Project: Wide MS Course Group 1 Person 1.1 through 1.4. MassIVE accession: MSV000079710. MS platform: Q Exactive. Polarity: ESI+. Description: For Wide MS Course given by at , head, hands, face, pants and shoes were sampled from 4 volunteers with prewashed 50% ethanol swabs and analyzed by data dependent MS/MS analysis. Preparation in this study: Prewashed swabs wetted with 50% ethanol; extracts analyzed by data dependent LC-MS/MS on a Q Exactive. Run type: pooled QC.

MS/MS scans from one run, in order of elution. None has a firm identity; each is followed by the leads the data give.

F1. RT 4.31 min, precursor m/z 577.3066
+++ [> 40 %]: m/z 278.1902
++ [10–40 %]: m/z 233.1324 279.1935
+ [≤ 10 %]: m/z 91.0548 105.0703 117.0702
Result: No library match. Formula: undetermined. Fragments with one fitting formula: 117.0702 C9H9+, 105.0703 C8H9+, 91.0548 C7H7+.

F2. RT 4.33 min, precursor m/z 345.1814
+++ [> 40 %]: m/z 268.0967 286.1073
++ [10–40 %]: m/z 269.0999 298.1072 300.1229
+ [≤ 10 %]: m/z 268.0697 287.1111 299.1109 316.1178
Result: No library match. Candidate ion formulas, none certain: C19H25N2O4+ (44% of fragment height).

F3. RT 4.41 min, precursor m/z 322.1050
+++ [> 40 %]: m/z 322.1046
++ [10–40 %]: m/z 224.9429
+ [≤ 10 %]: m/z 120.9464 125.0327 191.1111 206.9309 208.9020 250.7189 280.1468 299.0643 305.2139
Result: The ion is C17H17NNaO4+. Another ion of the same compound would help confirm this.
